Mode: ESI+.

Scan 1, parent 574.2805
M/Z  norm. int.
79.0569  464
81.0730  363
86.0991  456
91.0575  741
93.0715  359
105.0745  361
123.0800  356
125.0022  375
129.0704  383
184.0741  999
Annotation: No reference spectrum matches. No confident formula. Fragments with one fitting formula: 129.0704 C10H9+. It comes off at 155 s.

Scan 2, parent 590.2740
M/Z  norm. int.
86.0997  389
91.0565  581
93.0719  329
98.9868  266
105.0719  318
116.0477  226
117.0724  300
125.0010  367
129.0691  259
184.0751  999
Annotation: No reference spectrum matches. No confident formula. Fragments with one fitting formula: 129.0691 C10H9+. It comes off at 150 s.

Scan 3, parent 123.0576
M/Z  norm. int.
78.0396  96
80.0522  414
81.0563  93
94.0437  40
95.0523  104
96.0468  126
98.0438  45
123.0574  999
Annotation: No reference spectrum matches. No confident formula. Losses from the precursor: HCN to 96.0468, HNCO to 80.0522. It comes off at 121 s.

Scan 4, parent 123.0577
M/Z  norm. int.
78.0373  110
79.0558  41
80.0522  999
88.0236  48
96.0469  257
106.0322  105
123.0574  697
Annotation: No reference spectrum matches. No confident formula. Losses from the precursor: NH3 to 106.0322, HCN to 96.0469, HNCO to 80.0522, CH3NO to 78.0373. It comes off at 131 s.

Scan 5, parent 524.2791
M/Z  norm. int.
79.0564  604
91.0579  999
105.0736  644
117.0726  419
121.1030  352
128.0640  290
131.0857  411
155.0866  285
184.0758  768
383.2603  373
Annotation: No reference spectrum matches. No confident formula. Losses from the precursor: C2H8NO4P to 383.2603. Fragments with one fitting formula: 155.0866 C12H11+, 131.0857 C10H11+. It comes off at 160 s.

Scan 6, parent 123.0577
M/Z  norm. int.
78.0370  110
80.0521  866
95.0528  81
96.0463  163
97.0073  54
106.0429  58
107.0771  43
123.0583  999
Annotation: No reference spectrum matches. No confident formula. Losses from the precursor: HCN to 96.0463, HNCO to 80.0521, CH3NO to 78.0370. It comes off at 133 s.

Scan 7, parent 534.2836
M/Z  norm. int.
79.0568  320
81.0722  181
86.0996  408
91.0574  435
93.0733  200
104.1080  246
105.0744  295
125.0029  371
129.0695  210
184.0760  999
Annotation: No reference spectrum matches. No confident formula. Fragments with one fitting formula: 129.0695 C10H9+, 104.1080 C5H14NO+. Possible markers: 104.1080 (choline). It comes off at 161 s.

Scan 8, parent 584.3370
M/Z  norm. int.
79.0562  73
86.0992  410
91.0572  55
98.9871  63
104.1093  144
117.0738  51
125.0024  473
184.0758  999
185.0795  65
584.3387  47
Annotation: Likely the lipid PC 22:5 (C30H50NO8P, [M+H]+). This scan alone may not settle the call. Confidence 0.77. It comes off at 165 s.

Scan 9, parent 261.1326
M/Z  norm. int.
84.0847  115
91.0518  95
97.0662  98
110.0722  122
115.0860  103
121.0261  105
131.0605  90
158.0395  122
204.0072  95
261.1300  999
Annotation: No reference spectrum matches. No confident formula. Fragments with one fitting formula: 115.0860 C5H11N2O+. It comes off at 136 s.

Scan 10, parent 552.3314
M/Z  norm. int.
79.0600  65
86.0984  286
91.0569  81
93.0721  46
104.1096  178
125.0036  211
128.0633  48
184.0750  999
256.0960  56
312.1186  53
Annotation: Best ion formula, uncertain: C26H51NO9P+. This scan alone may not settle the call. Confidence 0.74. It comes off at 162 s.

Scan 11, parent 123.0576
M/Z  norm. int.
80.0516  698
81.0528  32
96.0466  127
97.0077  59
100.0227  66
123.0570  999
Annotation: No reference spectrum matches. No confident formula. Losses from the precursor: HCN to 96.0466, HNCO to 80.0516. It comes off at 123 s.

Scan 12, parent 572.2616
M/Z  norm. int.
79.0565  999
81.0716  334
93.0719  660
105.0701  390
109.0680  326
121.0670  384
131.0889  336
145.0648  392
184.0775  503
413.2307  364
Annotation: Best ion formula, uncertain: C28H43ClNO9+. Some main peaks are unassigned, so the spectrum may be mixed. It comes off at 150 s.

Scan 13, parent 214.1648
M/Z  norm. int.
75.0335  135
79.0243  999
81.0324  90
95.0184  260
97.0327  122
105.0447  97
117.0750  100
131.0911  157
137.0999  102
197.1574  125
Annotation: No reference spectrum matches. No confident formula. It comes off at 153 s.

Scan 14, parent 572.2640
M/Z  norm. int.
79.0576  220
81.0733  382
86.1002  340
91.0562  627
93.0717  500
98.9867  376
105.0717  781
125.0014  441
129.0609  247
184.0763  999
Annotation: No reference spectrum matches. No confident formula. It comes off at 153 s.

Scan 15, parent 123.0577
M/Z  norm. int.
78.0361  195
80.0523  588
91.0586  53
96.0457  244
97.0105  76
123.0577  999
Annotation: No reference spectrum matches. No confident formula. Losses from the precursor: HCN to 96.0457, HNCO to 80.0523, CH3NO to 78.0361. It comes off at 129 s.

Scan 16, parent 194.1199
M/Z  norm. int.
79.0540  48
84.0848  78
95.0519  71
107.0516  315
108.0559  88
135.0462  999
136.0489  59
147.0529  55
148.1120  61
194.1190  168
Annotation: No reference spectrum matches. No confident formula. Losses from the precursor: C3H9N to 135.0462. It comes off at 135 s.

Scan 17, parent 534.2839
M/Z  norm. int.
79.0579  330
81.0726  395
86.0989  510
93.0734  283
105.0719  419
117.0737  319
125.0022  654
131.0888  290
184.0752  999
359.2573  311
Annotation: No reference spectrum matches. No confident formula. It comes off at 162 s.

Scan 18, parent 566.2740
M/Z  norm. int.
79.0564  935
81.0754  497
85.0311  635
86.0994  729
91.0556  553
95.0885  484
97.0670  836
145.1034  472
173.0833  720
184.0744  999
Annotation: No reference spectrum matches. No confident formula. It comes off at 157 s.

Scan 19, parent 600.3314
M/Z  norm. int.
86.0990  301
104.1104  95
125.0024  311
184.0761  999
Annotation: Ion C30H51NO9P+, likely [M+H]+ of C30H50NO9P; structure open. Class: Glycerophospholipids. Confidence 0.71. It comes off at 166 s.

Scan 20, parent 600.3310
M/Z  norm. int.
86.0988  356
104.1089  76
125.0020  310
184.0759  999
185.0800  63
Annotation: Ion C30H51NO9P+, likely [M+H]+ of C30H50NO9P; structure open. Class: Glycerophospholipids. Confidence 0.72. It comes off at 161 s.

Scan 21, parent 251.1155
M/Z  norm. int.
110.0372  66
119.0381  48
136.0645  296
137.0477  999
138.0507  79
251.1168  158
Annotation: Ion C11H15N4O3+, likely [M+H]+ of C11H14N4O3; structure open. This scan alone may not settle the call. Confidence 0.85. It comes off at 136 s.
Peak assignments: 137.0477 = C7H7NO2+•; 251.1168 = precursor

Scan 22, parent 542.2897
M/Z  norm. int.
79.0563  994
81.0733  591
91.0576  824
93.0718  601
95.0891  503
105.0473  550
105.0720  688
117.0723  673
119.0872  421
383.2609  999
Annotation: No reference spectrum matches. No confident formula. It comes off at 158 s.

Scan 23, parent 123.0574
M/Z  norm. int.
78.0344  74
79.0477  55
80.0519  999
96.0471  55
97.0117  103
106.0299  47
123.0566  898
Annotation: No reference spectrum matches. No confident formula. Losses from the precursor: HNCO to 80.0519. Fragments with one fitting formula: 78.0344 C5H4N+. It comes off at 125 s.

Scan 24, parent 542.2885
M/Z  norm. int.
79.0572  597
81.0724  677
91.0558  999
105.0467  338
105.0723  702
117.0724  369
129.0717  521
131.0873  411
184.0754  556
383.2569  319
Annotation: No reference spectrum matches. No confident formula. It comes off at 164 s.

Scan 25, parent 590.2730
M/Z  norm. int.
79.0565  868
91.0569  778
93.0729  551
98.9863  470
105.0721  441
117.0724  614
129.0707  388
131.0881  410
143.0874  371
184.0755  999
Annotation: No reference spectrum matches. No confident formula. Fragments with one fitting formula: 129.0707 C10H9+. It comes off at 151 s.

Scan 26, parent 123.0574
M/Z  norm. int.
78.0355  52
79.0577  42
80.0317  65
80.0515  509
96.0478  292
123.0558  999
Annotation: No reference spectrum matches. No confident formula. Losses from the precursor: HNCO to 80.0515, CH3NO to 78.0355. It comes off at 126 s.

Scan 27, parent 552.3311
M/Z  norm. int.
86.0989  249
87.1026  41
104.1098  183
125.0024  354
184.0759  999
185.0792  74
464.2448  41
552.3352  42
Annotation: Best ion formula, uncertain: C26H51NO9P+. This scan alone may not settle the call. Confidence 0.75. It comes off at 159 s.

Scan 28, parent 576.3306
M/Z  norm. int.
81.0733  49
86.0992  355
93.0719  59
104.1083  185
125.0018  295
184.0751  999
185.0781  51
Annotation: Best ion formula, uncertain: C28H51NO9P+. Class: Glycerophospholipids. This scan alone may not settle the call. Confidence 0.86. It comes off at 163 s.

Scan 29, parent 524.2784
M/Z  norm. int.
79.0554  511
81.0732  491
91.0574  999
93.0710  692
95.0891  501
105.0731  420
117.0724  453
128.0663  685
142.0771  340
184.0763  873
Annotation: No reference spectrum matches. No confident formula. It comes off at 163 s.

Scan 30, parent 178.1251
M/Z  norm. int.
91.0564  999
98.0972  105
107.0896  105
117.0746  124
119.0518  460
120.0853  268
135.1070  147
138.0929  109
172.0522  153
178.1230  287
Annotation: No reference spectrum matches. No confident formula. Losses from the precursor: C3H9N to 119.0518. Fragments with one fitting formula: 98.0972 C6H12N+. It comes off at 139 s.

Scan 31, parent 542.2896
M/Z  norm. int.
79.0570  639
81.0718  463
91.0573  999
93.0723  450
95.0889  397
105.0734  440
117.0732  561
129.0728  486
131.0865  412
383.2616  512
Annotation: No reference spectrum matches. No confident formula. Fragments with one fitting formula: 131.0865 C10H11+. It comes off at 161 s.

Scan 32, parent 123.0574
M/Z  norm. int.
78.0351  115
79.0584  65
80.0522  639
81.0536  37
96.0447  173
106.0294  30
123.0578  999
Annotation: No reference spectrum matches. No confident formula. Losses from the precursor: HNCO to 80.0522, CH3NO to 78.0351. Fragments with one fitting formula: 96.0447 C5H6NO+. It comes off at 127 s.

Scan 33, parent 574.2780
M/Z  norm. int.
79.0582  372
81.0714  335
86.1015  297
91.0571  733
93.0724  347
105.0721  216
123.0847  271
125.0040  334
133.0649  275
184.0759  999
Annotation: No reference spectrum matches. No confident formula. It comes off at 157 s.

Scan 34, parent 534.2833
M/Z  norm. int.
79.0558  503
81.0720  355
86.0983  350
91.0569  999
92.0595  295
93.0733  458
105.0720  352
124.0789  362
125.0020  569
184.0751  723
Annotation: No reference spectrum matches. No confident formula. It comes off at 165 s.

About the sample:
Organism: Mus musculus
Acquired on: maXis
Run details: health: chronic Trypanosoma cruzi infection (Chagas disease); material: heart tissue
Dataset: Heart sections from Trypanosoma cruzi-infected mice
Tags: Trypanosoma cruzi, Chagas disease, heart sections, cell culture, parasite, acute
